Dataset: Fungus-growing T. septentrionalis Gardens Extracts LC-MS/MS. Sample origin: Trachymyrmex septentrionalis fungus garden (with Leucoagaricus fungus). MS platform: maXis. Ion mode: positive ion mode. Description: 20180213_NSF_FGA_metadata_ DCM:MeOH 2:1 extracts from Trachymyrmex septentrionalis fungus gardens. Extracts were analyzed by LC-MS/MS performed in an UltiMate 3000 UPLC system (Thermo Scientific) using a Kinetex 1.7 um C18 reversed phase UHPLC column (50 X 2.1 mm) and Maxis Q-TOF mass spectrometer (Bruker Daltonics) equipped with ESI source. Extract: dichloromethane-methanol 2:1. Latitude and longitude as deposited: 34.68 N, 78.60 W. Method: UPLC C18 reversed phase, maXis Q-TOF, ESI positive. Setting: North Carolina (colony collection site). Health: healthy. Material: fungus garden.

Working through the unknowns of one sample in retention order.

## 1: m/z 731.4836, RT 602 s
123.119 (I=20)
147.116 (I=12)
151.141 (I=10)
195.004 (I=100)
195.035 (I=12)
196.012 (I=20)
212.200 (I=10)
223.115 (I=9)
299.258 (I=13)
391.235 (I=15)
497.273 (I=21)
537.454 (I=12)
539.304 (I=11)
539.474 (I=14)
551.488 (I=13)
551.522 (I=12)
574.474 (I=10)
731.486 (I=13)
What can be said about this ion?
Best ion formula, uncertain: C37H73NaO10P+.

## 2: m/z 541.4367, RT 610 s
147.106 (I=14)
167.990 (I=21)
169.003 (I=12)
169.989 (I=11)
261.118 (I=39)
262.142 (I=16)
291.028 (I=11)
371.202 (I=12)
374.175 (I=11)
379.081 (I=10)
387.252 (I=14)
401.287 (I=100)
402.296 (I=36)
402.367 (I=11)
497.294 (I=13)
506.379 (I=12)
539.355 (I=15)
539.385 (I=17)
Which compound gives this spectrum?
Best ion formula, uncertain: C30H63NaO4P+. Another ion of the same compound would help confirm this. Much of the strong signal is not assigned to this ion.

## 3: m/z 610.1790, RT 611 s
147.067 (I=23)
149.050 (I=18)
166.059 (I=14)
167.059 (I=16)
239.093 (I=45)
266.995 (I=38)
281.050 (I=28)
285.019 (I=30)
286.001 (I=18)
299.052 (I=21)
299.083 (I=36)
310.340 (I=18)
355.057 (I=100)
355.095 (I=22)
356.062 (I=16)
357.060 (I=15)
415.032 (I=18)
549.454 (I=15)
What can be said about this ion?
Reads as siloxane background ion. This scan alone may not settle the call.

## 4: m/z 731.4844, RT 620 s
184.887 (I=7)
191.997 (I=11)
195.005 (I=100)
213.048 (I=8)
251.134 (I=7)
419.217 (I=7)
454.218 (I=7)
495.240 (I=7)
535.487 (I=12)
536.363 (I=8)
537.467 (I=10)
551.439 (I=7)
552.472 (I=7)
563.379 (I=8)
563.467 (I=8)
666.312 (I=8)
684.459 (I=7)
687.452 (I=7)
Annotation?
Best ion formula, uncertain: C37H73NaO10P+.

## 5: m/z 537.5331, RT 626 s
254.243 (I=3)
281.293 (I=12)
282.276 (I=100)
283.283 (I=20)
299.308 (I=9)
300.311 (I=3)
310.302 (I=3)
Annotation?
The ion is C34H69N2O2+. This scan alone may not settle the call. Much of the strong signal is not assigned to this ion.

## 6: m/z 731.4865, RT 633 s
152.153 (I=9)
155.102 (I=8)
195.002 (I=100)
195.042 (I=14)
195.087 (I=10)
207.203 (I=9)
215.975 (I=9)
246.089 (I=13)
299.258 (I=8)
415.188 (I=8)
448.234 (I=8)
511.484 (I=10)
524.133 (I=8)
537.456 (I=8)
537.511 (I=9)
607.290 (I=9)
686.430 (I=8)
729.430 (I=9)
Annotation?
Best ion formula, uncertain: C37H73NaO10P+.

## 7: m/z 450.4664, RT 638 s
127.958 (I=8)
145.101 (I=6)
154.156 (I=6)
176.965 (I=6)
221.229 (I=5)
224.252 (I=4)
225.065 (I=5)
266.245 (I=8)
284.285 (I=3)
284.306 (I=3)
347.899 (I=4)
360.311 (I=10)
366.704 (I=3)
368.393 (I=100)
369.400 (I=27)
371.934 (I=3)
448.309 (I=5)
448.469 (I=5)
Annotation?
Best ion formula, uncertain: C30H60NO+. This scan alone may not settle the call. Much of the strong signal is not assigned to this ion.

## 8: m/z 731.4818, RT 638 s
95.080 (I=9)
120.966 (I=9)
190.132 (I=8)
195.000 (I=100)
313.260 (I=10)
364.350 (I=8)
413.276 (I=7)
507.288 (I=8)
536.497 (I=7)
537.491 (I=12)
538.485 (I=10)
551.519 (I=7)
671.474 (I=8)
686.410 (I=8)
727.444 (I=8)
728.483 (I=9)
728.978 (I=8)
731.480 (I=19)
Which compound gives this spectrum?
Best ion formula, uncertain: C37H73NaO10P+.

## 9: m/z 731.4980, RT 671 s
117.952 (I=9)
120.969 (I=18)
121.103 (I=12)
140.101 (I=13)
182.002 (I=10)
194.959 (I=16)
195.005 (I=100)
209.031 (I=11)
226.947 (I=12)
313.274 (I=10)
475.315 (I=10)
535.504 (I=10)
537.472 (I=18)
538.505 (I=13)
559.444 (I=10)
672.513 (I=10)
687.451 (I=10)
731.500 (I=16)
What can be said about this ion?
Peaks explained: 475.315 C23H49NaO6P+, 313.274 C19H37O3+, 120.969 C2H2O4P+. Best ion formula, uncertain: C41H73NaO7P+.

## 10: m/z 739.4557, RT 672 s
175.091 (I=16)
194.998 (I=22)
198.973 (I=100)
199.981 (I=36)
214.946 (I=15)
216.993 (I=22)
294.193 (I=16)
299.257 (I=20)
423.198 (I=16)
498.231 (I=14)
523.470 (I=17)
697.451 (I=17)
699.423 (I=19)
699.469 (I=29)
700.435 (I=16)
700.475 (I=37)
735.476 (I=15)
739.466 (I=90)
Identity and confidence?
No formula scored well. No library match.

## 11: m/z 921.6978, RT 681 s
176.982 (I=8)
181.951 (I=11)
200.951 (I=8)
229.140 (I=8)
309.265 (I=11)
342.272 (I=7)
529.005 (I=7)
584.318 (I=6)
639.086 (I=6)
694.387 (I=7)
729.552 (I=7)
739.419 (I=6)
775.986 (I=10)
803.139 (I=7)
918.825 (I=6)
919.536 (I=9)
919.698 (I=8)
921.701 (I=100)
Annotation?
Best ion formula, uncertain: C61H93O6+.

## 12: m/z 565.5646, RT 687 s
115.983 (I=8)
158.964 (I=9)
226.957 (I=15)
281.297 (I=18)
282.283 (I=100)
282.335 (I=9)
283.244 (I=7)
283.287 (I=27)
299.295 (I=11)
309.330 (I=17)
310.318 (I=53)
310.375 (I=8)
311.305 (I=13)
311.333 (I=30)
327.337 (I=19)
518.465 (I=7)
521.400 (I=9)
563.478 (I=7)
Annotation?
Main product ions: 327.337 C20H43N2O+, 311.333 C21H43O+, 281.297 C18H37N2+. Best ion formula, uncertain: C36H73N2O2+. Much of the strong signal is not assigned to this ion.

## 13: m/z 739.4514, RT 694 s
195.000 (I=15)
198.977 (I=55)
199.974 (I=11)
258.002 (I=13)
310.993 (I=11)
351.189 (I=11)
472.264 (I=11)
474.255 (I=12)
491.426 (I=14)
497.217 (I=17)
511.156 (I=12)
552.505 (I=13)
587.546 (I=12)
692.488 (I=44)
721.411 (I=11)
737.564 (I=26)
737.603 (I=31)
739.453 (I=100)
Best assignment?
Best ion formula, uncertain: C38H69NaO10P+.

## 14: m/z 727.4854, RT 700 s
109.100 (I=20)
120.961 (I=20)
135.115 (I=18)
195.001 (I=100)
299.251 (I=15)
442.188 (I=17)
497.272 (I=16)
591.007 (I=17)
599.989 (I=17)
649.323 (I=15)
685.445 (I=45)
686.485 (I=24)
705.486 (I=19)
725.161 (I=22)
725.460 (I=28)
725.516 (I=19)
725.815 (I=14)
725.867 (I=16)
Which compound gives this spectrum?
Best ion formula, uncertain: C38H73NaO9P+. Another ion of the same compound would help confirm this.

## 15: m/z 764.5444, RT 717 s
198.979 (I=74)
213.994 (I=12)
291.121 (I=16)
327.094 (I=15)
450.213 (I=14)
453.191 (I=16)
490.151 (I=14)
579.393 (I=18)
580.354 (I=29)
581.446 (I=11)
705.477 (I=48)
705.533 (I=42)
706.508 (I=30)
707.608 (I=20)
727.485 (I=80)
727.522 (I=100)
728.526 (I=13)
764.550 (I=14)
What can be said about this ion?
Fragment formulas: 453.191 C19H34O10P+, 198.979 C7H4O5P+. Best ion formula, uncertain: C40H79NO10P+.

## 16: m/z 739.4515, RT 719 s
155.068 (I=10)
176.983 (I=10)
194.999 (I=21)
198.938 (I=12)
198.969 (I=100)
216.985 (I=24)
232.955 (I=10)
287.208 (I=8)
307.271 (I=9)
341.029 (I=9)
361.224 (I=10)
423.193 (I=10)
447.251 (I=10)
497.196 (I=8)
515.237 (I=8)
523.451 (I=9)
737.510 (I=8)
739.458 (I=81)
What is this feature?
Fragments: 515.237 C23H41NaO9P+, 423.193 C20H33NaO6P+, 155.068 C6H12NaO3+. Best ion formula, uncertain: C38H69NaO10P+.

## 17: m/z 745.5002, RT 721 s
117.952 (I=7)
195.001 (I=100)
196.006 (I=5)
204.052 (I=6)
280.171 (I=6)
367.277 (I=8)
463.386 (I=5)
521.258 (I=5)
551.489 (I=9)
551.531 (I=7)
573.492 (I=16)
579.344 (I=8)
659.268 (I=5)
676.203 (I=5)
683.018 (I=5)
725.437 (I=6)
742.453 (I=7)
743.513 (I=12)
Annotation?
Best ion formula, uncertain: C38H75NaO10P+.

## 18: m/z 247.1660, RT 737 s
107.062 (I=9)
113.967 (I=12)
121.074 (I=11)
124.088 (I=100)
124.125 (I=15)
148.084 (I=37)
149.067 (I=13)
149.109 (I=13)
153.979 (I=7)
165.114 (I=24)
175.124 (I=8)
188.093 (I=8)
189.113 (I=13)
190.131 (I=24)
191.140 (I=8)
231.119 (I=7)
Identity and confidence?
The ion is C12H19N6+. This scan alone may not settle the call.

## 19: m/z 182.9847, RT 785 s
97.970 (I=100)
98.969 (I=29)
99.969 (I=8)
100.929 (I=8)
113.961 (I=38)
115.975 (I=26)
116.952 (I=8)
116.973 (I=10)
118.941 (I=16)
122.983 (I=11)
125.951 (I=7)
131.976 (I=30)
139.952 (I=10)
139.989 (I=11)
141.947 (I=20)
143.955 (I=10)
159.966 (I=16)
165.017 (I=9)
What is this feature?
Reads as inorganic or metal-containing ion.

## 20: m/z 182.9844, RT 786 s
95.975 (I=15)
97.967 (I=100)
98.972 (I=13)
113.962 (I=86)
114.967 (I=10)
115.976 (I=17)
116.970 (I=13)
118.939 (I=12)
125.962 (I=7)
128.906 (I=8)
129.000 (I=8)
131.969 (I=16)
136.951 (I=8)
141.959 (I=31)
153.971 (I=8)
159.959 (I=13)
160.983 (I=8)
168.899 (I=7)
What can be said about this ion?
Reads as inorganic or metal-containing ion. This scan alone may not settle the call.

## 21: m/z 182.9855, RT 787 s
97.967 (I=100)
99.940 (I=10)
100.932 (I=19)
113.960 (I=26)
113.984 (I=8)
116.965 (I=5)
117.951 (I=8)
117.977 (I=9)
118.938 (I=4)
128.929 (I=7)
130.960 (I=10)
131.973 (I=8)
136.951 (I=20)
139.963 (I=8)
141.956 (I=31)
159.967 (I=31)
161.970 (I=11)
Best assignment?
Reads as inorganic or metal-containing ion.
